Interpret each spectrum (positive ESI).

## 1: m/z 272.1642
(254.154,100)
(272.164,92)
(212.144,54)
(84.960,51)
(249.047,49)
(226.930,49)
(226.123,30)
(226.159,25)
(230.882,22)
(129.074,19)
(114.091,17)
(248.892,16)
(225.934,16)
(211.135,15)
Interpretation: Ion C17H22NO2+, likely [M+H]+ of C17H21NO2; structure open. Confidence 0.79. Elutes at 1.5 min.
Peak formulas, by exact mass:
- 272.164: C17H22NO2+ precursor
- 254.154: C17H20NO+
- 226.159: C16H20N+
- 226.123: C15H16NO+
- 212.144: C15H18N+
- 211.135: C15H17N+•
- 114.091: C6H12NO+

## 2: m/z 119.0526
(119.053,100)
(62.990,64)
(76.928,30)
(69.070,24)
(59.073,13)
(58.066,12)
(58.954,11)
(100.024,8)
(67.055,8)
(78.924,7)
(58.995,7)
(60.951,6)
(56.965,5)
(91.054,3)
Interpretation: Ion formula probably C5H11OS+. The call may need more than this one scan. Confidence 0.84. Elutes at 1.5 min.
Candidates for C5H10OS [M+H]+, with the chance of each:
- 3-methyl-1-sulfinylbutane, CC(C)CC=S=O 0.30
- 1-sulfinylpentane, CCCCC=[S+][O-] (in silico) 0.04
- 2-methyl-1-sulfinylbutane, CCC(C)C=S=O 0.04
- none of these 0.62
Peak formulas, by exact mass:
- 119.053: C5H11OS+ precursor
- 69.070: C5H9+
- 67.055: C5H7+
- 62.990: CH3OS+
- 58.995: C2H3S+

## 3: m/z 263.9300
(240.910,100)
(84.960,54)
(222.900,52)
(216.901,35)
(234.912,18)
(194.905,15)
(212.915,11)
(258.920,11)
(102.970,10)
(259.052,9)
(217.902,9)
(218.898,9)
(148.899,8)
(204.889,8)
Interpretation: Reads as inorganic or metal-containing ion. Confidence 0.80. Elutes at 1.6 min.

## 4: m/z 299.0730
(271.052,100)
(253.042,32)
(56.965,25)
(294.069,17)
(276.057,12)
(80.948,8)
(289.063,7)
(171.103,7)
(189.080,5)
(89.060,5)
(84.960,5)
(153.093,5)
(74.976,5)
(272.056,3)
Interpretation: Reads as calcium adduct ion (CaC11H19N2O3S+). Confidence 0.57. Elutes at 1.6 min.

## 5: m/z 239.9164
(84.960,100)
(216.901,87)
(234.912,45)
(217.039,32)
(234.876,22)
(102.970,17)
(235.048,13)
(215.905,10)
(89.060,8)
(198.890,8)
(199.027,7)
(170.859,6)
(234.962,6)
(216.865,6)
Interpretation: Reads as inorganic or metal-containing ion. Confidence 0.80. Elutes at 1.6 min.

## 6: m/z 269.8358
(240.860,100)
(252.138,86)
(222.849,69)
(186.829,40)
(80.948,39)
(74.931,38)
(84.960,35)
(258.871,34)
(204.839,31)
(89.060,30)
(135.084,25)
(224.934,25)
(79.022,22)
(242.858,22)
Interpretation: Reads as inorganic or metal-containing ion. Confidence 0.65. Elutes at 1.6 min.

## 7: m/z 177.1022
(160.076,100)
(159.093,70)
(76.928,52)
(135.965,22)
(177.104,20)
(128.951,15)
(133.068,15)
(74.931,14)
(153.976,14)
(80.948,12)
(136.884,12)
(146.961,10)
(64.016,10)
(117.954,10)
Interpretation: Ion C10H13N2O+, likely [M+H]+ of C10H12N2O; structure open. Confidence 0.78. Elutes at 1.6 min.
Peak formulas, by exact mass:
- 177.104: C10H13N2O+ precursor
- 160.076: C10H10NO+
- 159.093: C10H11N2+

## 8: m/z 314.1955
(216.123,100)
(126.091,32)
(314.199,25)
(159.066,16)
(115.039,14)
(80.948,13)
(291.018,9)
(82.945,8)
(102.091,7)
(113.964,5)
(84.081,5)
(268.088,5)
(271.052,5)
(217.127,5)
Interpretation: Small ions: 159.066 C7H11O4+, 126.091 C7H12NO+, 115.039 C5H7O3+, 102.091 C5H12NO+. Formula candidates: C16H28NO5+ 0.24. Elutes at 1.6 min.

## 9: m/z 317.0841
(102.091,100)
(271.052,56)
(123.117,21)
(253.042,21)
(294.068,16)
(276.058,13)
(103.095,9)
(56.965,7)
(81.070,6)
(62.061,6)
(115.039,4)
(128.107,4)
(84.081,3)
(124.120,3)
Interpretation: Ion formula probably C11H18NaO9+. Possibly formed in the source. Some main peaks are unassigned, so the spectrum may be mixed. Elutes at 1.6 min.

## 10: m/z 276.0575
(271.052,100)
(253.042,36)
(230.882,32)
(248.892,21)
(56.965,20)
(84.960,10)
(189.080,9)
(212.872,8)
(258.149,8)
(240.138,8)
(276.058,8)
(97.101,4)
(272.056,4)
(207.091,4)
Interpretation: Reads as calcium adduct ion (CaC9H18NO4S+). Confidence 0.56. Elutes at 1.6 min.

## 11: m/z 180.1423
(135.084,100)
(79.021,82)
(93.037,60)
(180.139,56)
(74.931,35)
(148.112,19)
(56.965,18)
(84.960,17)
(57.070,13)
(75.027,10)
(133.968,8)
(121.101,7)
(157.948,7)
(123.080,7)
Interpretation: Losses from the precursor: C2H7N to 135.084. Elutes at 1.6 min.

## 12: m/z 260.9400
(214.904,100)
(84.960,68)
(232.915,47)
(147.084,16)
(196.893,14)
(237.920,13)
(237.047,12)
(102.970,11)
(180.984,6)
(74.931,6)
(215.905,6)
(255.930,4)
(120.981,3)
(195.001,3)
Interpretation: Reads as inorganic or metal-containing ion. Confidence 0.80. Elutes at 1.7 min.

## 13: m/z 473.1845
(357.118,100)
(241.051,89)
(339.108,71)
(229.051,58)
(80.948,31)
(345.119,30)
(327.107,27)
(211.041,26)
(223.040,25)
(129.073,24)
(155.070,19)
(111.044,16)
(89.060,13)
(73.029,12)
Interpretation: Small ions: 155.070 C8H11O3+, 111.044 C6H7O2+, 89.060 C4H9O2+, 73.029 C3H5O2+. Elutes at 1.7 min.

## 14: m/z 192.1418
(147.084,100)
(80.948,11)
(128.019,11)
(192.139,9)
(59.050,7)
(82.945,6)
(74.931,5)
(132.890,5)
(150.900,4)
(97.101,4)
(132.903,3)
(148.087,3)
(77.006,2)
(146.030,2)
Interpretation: Losses from the precursor: C2H7N to 147.084. Formula candidates: C9H22NOS+ 0.72. The first would be C9H21NOS as [M+H]+. If C9H22NOS+: main product ions: 147.084 C7H15OS+, 59.050 C3H7O+. Elutes at 1.7 min.

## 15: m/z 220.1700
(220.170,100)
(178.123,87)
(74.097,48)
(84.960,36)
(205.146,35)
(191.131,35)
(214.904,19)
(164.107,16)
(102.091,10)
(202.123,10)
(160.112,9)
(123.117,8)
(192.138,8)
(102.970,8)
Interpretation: Ion C14H22NO+, likely [M+H]+ of C14H21NO; structure open. Confidence 0.85. Elutes at 1.7 min.
Peak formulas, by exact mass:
- 220.170: C14H22NO+ precursor
- 205.146: C13H19NO+•
- 192.138: C12H18NO+
- 191.131: C12H17NO+•
- 178.123: C11H16NO+
- 164.107: C10H14NO+
- 160.112: C11H14N+
- 123.117: C9H15+
- 102.091: C5H12NO+
- 74.097: C4H12N+

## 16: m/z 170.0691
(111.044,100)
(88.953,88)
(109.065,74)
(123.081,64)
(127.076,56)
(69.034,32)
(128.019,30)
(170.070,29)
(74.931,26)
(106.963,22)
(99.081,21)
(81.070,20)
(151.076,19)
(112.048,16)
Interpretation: Small ions: 111.044 C6H7O2+, 109.065 C7H9O+. Elutes at 1.7 min.

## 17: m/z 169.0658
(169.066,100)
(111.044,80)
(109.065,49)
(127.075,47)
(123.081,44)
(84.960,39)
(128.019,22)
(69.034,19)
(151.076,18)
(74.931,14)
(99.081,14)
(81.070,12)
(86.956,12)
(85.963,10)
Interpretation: Ion formula probably C7H14NaOS+. Another ion of the same compound would help confirm this. Some main peaks are unassigned, so the spectrum may be mixed. Elutes at 1.7 min.

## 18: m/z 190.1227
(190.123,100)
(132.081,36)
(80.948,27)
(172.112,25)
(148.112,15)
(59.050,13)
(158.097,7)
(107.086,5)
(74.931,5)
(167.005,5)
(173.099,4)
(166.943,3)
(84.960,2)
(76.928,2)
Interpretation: Ion C12H16NO+, likely [M+H]+ of C12H15NO; structure open. Confidence 0.77. Elutes at 1.7 min.
Peak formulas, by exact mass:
- 190.123: C12H16NO+ precursor
- 172.112: C12H14N+
- 158.097: C11H12N+
- 148.112: C10H14N+
- 132.081: C9H10N+
- 107.086: C8H11+
- 59.050: C3H7O+

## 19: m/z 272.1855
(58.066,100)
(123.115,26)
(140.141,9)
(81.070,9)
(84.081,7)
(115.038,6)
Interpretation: Ion C14H26NO4+, likely [M+H]+ of C14H25NO4; structure open. A better scan would help confirm this. Confidence 0.89. Elutes at 1.7 min.
Candidates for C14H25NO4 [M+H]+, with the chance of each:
- COC(=O)CCC(=O)OC1CC(C)(C)NC(C)(C)C1 0.31
- CC1(C)CC(OC(=O)CCCC(=O)O)CC(C)(C)N1 0.06
- COC(=O)C(C)C(=O)OC1CC(C)(C)NC(C)(C)C1 (in silico) 0.04
- COC(=O)CC(=O)OC1CC(C)(C)N(C)C(C)(C)C1 0.04
- CC(CC(=O)OC1CC(C)(C)NC(C)(C)C1)C(=O)O 0.03
- none of these 0.52
Peak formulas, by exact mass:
- 84.081: C5H10N+
- 81.070: C6H9+
- 58.066: C3H8N+

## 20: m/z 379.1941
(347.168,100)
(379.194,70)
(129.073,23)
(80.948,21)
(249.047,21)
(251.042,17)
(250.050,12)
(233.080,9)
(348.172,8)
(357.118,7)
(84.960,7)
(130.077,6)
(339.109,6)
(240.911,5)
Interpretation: Ion C15H32NaO9+, likely [M+Na]+ of C15H32O9; structure open. Another ion of the same compound would help confirm this. Confidence 0.75. Elutes at 1.8 min.
Peak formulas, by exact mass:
- 379.194: C15H32NaO9+ precursor
- 347.168: C14H28NaO8+

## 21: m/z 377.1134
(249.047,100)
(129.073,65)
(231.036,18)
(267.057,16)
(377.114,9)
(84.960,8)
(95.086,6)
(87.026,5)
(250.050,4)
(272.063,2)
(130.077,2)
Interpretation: Small ions: 95.086 C7H11+. Formula candidates: C19H19F2N2O2S+ 0.24. Elutes at 1.8 min.

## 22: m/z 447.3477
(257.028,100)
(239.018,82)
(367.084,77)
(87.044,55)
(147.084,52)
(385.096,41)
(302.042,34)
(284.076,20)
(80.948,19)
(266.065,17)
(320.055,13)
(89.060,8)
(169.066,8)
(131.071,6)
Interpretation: Ion formula probably C28H47O4+. A better scan would help confirm this. Some main peaks are unassigned, so the spectrum may be mixed. Elutes at 1.8 min.

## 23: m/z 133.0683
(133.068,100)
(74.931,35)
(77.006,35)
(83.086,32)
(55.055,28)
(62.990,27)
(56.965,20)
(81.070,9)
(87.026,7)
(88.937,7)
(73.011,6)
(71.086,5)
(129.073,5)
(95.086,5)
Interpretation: Ion formula probably C6H13OS+. Confidence 0.70. Elutes at 1.9 min.
Candidates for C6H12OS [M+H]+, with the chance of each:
- 1-sulfinylhexane, CCCCCC=S=O 0.16
- 3-methyl-1-sulfinylpentane, CCC(C)CC=S=O 0.04
- none of these 0.80
Peak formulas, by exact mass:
- 133.068: C6H13OS+ precursor
- 87.026: C4H7S+
- 83.086: C6H11+
- 81.070: C6H9+
- 77.006: C2H5OS+
- 73.011: C3H5S+
- 71.086: C5H11+
- 62.990: CH3OS+
- 55.055: C4H7+

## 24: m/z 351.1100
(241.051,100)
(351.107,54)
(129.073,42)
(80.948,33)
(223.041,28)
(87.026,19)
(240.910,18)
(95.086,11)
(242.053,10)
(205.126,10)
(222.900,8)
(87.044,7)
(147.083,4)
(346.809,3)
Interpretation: Small ions: 95.086 C7H11+, 87.044 C4H7O2+. Elutes at 1.9 min.

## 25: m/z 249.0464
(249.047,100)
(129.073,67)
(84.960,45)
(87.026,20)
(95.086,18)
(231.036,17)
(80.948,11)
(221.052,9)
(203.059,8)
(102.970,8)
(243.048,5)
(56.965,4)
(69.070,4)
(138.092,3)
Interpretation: Losses from the precursor: H2O to 231.036, CO to 221.052. Elutes at 1.9 min.

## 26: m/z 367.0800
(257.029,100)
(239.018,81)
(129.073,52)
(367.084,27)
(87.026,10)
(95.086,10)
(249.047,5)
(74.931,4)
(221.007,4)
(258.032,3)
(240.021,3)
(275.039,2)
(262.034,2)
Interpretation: Small ions: 95.086 C7H11+. Formula candidates: C12H19N2O9S+ 0.10. Elutes at 1.9 min.

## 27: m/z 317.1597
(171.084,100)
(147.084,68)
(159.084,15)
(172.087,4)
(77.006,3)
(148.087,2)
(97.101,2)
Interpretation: Ion formula probably C15H25O7+. Another ion of the same compound would help confirm this. Some main peaks are unassigned, so the spectrum may be mixed. Elutes at 1.9 min.

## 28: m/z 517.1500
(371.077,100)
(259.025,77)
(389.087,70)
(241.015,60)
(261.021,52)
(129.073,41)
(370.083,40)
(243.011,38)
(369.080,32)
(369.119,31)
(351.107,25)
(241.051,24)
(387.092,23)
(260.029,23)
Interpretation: Unknown. Elutes at 1.9 min.

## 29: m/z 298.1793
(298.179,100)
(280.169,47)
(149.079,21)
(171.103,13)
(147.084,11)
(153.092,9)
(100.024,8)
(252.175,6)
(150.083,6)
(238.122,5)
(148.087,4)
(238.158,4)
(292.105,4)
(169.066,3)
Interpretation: Ion C19H24NO2+, likely [M+H]+ of C19H23NO2; structure open. A better scan would help confirm this. Confidence 0.71. Elutes at 2.0 min.
Peak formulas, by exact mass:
- 298.179: C19H24NO2+ precursor
- 280.169: C19H22NO+
- 252.175: C18H22N+
- 238.158: C17H20N+
- 238.122: C16H16NO+
- 169.066: C12H9O+
- 153.092: C9H13O2+

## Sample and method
Source given for the study: environmental samples
Instrument: Q Exactive
Preparation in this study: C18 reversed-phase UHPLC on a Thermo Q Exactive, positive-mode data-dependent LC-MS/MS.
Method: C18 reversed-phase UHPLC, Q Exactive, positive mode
Project: EMP 500 Metabolomics
Accession: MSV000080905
